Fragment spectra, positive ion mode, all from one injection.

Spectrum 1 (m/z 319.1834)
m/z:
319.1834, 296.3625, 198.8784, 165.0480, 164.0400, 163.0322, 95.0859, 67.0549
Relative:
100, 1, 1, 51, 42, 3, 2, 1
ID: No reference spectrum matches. Candidate ion formulas, none certain: C18H27N2OS+ (score 0.24, explains 88%). Retention time: 248 s.

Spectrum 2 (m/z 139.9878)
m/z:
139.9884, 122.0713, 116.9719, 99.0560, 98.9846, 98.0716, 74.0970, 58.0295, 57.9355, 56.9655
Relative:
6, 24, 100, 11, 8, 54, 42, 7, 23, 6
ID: Likely inorganic or metal-containing ion. This scan alone may not settle the call. Retention time: 249 s.

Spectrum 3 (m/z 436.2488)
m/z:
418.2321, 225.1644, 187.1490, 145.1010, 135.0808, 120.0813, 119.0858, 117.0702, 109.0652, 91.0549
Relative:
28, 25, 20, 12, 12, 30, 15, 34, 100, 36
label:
-, C17H21+, C14H19+, C11H13+, C9H11O+, C8H10N+, C9H11+, C9H9+, C7H9O+, C7H7+
ID: Best ion formula, uncertain: C27H34NO4+. Retention time: 255 s.

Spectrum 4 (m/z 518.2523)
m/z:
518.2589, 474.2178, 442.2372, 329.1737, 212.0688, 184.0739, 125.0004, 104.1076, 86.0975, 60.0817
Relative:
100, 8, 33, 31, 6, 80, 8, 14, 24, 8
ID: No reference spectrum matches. Formula: undetermined. Small ions: 104.1076 C5H14NO+, 86.0975 C5H12N+, 60.0817 C3H10N+. Often a marker: 104.1076 (choline); isomers are possible. Retention time: 256 s.

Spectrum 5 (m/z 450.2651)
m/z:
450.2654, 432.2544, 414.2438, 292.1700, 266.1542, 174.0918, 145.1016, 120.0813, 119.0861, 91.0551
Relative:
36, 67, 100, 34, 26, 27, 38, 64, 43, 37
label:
C28H36NO4+ precursor, C28H34NO3+ (H2O lost), C28H32NO2+ (2 H2O lost), C20H22NO+, C18H20NO+, C11H12NO+, C11H13+, C8H10N+, C9H11+, C7H7+
ID: C28H36NO4+; most likely C28H35NO4 as [M+H]+. No structure assigned. Retention time: 257 s.

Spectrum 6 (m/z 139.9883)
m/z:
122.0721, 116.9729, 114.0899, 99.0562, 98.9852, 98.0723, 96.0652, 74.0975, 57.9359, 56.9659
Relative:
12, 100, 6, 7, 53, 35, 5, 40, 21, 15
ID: Likely inorganic or metal-containing ion. This scan alone may not settle the call. Retention time: 258 s.

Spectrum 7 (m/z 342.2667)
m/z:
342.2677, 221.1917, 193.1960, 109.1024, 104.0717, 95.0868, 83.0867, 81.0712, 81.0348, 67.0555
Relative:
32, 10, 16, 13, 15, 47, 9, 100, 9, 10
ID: The ion is C19H36NO4+. Retention time: 262 s.

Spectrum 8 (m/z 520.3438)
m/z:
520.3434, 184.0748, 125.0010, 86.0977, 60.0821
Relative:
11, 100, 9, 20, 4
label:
C26H51NO7P+ precursor, C5H15NO4P+, C2H6O4P+, C5H12N+, -
ID: C26H51NO7P+; most likely C26H50NO7P as [M+H]+. No structure assigned. Retention time: 262 s.

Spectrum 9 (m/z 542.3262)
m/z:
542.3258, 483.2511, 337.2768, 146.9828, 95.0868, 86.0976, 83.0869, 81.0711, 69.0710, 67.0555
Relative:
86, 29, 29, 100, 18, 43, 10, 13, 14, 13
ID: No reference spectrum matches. Formula: undetermined. Small ions: 95.0868 C7H11+, 86.0976 C5H12N+, 81.0711 C6H9+, 69.0710 C5H9+. Often a marker: 86.0976 (leucine or isoleucine immonium); isomers are possible. Retention time: 262 s.

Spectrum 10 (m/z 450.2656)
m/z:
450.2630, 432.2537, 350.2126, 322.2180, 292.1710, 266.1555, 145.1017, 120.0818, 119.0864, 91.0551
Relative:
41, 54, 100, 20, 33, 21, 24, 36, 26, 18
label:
C28H36NO4+ precursor, C28H34NO3+ (H2O lost), C23H28NO2+, C22H28NO+, C20H22NO+, C18H20NO+, C11H13+, C8H10N+, C9H11+, C7H7+
ID: C28H36NO4+; most likely C28H35NO4 as [M+H]+. No structure assigned. Retention time: 269 s.
Possible structures for C28H35NO4 [M+H]+ (probability): 0.18 7-deoxy-cytochalasin z7, CC1=CC2C=CCC(C)C(O)C(C)C=CC(=O)OC23C(=O)NC(Cc2ccccc2)C3C1C; 0.82 none of these

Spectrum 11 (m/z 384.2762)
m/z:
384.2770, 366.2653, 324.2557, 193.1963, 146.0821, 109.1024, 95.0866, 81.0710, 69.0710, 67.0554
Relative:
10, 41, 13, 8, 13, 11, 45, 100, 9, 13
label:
C21H38NO5+ precursor, C21H36NO4+ (H2O lost), C19H34NO3+ (C2H4O2 lost), C14H25+, C6H12NO3+, C8H13+, C7H11+, C6H9+, C5H9+, C5H7+
ID: C21H38NO5+; most likely C21H37NO5 as [M+H]+. No structure assigned. Retention time: 273 s.

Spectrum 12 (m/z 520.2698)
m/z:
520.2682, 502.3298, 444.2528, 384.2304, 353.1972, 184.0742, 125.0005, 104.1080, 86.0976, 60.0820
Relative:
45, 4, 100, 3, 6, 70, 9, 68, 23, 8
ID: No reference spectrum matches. Candidate ion formulas, none certain: C31H38NO6+ (score 0.59, explains 89%). If C31H38NO6+: peaks explained: 444.2528 C29H34NO3+, 353.1972 C19H29O6+, 104.1080 C5H14NO+, 86.0976 C5H12N+, 60.0820 C3H10N+. Retention time: 273 s.

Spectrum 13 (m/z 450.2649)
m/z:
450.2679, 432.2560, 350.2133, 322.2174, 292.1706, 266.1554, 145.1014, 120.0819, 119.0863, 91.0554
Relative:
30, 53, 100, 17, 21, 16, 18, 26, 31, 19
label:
C28H36NO4+ precursor, C28H34NO3+ (H2O lost), C23H28NO2+, C22H28NO+, C20H22NO+, C18H20NO+, C11H13+, C8H10N+, C9H11+, C7H7+
ID: C28H36NO4+; most likely C28H35NO4 as [M+H]+. No structure assigned. Retention time: 277 s.
Possible structures for C28H35NO4 [M+H]+ (probability): 0.18 7-deoxy-cytochalasin z7, CC1=CC2C=CCC(C)C(O)C(C)C=CC(=O)OC23C(=O)NC(Cc2ccccc2)C3C1C; 0.82 none of these

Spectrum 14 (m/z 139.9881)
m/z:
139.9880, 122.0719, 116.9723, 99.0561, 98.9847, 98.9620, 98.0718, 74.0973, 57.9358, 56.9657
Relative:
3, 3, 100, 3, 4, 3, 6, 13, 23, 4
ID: Likely inorganic or metal-containing ion. This scan alone may not settle the call. Retention time: 282 s.

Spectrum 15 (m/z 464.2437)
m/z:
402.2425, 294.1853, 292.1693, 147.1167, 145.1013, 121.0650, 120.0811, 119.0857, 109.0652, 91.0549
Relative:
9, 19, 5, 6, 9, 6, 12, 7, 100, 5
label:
C27H32NO2+ (CH2O3 lost), C20H24NO+, C20H22NO+, C11H15+, C11H13+, C8H9O+, C8H10N+, C9H11+, C7H9O+, C7H7+
ID: Best ion formula, uncertain: C28H34NO5+. Another ion of the same compound would help confirm this. Retention time: 284 s.

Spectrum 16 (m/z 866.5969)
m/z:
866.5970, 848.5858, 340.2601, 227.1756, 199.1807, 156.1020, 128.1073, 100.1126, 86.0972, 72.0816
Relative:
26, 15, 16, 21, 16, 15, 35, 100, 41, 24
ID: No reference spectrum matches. Formula: undetermined. Neutral losses: H2O to 848.5858. Small ions: 100.1126 C6H14N+, 86.0972 C5H12N+, 72.0816 C4H10N+. Often a marker: 86.0972 (leucine or isoleucine immonium); isomers are possible. Retention time: 287 s.

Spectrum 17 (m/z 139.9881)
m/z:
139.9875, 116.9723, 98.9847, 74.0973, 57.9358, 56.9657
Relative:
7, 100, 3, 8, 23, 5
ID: Likely inorganic or metal-containing ion. Retention time: 290 s.

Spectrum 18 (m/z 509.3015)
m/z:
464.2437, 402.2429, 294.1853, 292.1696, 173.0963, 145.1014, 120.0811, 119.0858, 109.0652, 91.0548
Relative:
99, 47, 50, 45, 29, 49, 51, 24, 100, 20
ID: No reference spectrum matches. Candidate ion formulas, none certain: C30H41N2O5+ (score 0.23, explains 96%). Neutral losses: C2H7N to 464.2437. Small ions: 145.1014 C11H13+, 120.0811 C8H10N+, 119.0858 C9H11+, 91.0548 C7H7+. Often a marker: 120.0811 (phenylalanine immonium), 91.0548 (benzyl or tropylium); isomers are possible. Retention time: 293 s.

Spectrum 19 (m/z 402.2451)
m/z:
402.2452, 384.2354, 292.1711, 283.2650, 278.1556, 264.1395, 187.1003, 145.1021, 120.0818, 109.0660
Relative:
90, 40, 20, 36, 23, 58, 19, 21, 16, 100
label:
C27H32NO2+ precursor, C27H30NO+ (H2O lost), C20H22NO+, -, C19H20NO+, C18H18NO+, C12H13NO+•, C11H13+, C8H10N+, C7H9O+
ID: Best ion formula, uncertain: C27H32NO2+. This scan alone may not settle the call. Retention time: 294 s.

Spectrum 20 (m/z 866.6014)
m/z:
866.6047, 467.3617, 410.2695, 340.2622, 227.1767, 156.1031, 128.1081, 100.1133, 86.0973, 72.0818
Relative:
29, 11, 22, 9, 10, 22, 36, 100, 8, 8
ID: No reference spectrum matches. Formula: undetermined. Small ions: 156.1031 C8H14NO2+, 128.1081 C7H14NO+, 100.1133 C6H14N+, 86.0973 C5H12N+, 72.0818 C4H10N+. Retention time: 297 s.

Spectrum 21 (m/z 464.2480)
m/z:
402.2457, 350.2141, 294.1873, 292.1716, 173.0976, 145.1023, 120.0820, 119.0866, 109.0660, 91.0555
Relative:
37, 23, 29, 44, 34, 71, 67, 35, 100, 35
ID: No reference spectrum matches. Candidate ion formulas, none certain: C25H38NO5S+ (score 0.22, explains 96%). Small ions: 145.1023 C11H13+, 120.0820 C8H10N+, 119.0866 C9H11+, 109.0660 C7H9O+, 91.0555 C7H7+. Often a marker: 120.0820 (phenylalanine immonium), 91.0555 (benzyl or tropylium); isomers are possible. Retention time: 300 s.

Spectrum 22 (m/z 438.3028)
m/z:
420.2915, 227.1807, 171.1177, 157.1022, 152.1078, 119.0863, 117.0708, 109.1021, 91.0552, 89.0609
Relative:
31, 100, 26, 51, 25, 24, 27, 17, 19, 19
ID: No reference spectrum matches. Formula: undetermined. Small ions: 171.1177 C13H15+, 157.1022 C12H13+, 152.1078 C9H14NO+, 119.0863 C9H11+, 117.0708 C9H9+, 109.1021 C8H13+, 91.0552 C7H7+, 89.0609 C4H9O2+. Often a marker: 91.0552 (benzyl or tropylium), 89.0609 (polyethylene glycol unit); isomers are possible. Retention time: 304 s.

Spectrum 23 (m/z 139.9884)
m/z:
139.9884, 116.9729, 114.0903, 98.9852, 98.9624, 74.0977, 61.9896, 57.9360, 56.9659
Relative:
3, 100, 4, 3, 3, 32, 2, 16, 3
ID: Likely inorganic or metal-containing ion. This scan alone may not settle the call. Retention time: 305 s.

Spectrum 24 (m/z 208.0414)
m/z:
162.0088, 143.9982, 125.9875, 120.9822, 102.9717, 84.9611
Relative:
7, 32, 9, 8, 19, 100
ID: Likely inorganic or metal-containing ion. Retention time: 306 s.

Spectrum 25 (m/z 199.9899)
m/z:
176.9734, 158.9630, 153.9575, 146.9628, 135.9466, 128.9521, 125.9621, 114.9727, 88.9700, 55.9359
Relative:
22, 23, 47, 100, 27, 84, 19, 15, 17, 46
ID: Likely inorganic or metal-containing ion. Retention time: 306 s.

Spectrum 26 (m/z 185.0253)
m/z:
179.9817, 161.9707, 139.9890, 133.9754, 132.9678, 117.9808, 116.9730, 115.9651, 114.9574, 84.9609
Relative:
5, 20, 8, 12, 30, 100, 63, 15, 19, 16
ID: Likely inorganic or metal-containing ion. Retention time: 307 s.

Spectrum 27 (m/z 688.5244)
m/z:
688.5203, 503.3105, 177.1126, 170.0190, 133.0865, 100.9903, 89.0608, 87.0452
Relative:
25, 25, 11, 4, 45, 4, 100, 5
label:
C34H74NO12+ precursor, C22H47O12+, C8H17O4+, -, C6H13O3+, -, C4H9O2+, C4H7O2+
ID: C34H74NO12+; most likely C34H70O12 as [M+NH4]+. No structure assigned. Retention time: 310 s.
Possible structures for C34H70O12 [M+NH4]+ (probability): 0.32 CCCCCCCCCCCCOCCOCCOCCOCCOCCOCCOCCOCCOCCOCCOCCO; 0.04 CCCCCCCCCCC(C)OCCOCCOCCOCCOCCOCCOCCOCCOCCOCCOCCO (in silico); 0.64 none of these

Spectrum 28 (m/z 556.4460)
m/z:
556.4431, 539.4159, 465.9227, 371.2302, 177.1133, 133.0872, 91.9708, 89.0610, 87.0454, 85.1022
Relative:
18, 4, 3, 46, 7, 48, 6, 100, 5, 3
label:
C28H62NO9+ precursor, -, -, C16H35O9+, C8H17O4+, C6H13O3+, -, C4H9O2+, -, -
ID: Likely Octaethylene glycol monododecyl ether, CCCCCCCCCCCCOCCOCCOCCOCCOCCOCCOCCOCCO or a close isomer (C28H58O9, [M+NH4]+). Likely class: Organooxygen compounds. Retention time: 310 s.
Possible structures for C28H58O9 [M+NH4]+ (probability): 0.74 Octaethylene glycol monododecyl ether, CCCCCCCCCCCCOCCOCCOCCOCCOCCOCCOCCOCCO; 0.26 none of these

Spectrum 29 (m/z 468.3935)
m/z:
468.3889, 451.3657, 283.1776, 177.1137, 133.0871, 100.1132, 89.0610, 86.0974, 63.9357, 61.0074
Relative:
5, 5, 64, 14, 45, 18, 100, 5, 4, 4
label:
C24H54NO7+ precursor, C24H51O7+ (NH3 lost), C12H27O7+, -, -, -, -, -, -, -
ID: C24H54NO7+; most likely C24H50O7 as [M+NH4]+. No structure assigned. Likely class: Organooxygen compounds. Retention time: 311 s.
Possible structures for C24H50O7 [M+NH4]+ (probability): 0.14 Hexaethylene glycol monododecyl ether, CCCCCCCCCCCCOCCOCCOCCOCCOCCOCCO; 0.10 CCCCCCCCCCC(C)OCCOCCOCCOCCOCCOCCO (in silico); 0.05 CC(C)CC(C)CC(CC(C)C)OCCOCCOCCOCCOCCOCCO; 0.71 none of these

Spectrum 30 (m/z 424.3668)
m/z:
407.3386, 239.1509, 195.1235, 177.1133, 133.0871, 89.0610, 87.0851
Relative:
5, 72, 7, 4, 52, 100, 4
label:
C22H47O6+ (NH3 lost), C10H23O6+, C8H19O5+, -, -, -, -
ID: Likely Laureth-5, CCCCCCCCCCCCOCCOCCOCCOCCOCCO or a close isomer (C22H46O6, [M+NH4]+). Likely class: Organooxygen compounds. Retention time: 311 s.
Possible structures for C22H46O6 [M+NH4]+ (probability): 0.48 Laureth-5, CCCCCCCCCCCCOCCOCCOCCOCCOCCO; 0.17 CCCCCCCCCCC(C)OCCOCCOCCOCCOCCO; 0.09 CCCCCCCCCC(CC)OCCOCCOCCOCCOCCO; 0.04 CCCCCCCC(CCCC)OCCOCCOCCOCCOCCO; 0.22 none of these

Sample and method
Species: Solanum tuberosum
Instrument: Orbitrap
Material: tuber skin (periderm)
Extract: methanol with 1% acetic acid
Accession: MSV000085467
